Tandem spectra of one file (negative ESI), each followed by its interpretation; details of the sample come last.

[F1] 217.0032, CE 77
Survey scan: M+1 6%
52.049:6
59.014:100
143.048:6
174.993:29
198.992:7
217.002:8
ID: Candidate ion formulas, none certain: C4H11O6P2- 0.43; C5H5N4O4S- 0.10. Precursor loses C2H2O to 174.993. Retention 5.7 min.

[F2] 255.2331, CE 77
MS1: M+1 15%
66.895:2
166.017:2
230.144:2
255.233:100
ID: Ion formula C16H31O2-; adduct and structure open. Retention 5.6 min.

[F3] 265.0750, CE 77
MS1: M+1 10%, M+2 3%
59.014:100 = C2H3O2-
94.900:14
140.126:12
ID: Tentative composition C10H17O6S-. (p = 0.83). Retention 5.6 min.

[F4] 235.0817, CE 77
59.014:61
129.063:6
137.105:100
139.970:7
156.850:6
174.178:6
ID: Precursor loses H3PO4 to 137.105. Retention 5.7 min.

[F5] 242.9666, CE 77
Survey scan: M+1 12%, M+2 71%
59.014:100 = C2H3O2-
63.041:5
119.963:5
138.833:6
203.927:5
ID: Tentative composition C9H8BrO3-. A better scan would help confirm this. (p = 0.70). Retention 5.6 min.
Structure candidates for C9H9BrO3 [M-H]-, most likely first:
  0.14 (3-bromo-4-hydroxyphenyl)methyl acetate, CC(=O)OCc1ccc(O)c(Br)c1
  0.86 none of these

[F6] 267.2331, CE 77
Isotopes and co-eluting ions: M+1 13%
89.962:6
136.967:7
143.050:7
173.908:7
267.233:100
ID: Tentative composition C17H31O2-. Retention 5.6 min.

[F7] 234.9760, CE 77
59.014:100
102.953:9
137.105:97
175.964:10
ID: Reads as inorganic or metal-containing ion. A better scan would help confirm this. (p = 0.78) The spectrum may be mixed. Retention 5.7 min.

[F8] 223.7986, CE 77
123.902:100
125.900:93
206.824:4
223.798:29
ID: Reads as inorganic or metal-containing ion. A better scan would help confirm this. (p = 0.78). Retention 5.7 min.

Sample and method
Organism: Escherichia coli
Mass spectrometer: Thermo Orbitrap Exploris 240
Strain: clinical isolate
Material: bacterial cell pellet
Treatment: untreated growth control
Time: 4 h
Title: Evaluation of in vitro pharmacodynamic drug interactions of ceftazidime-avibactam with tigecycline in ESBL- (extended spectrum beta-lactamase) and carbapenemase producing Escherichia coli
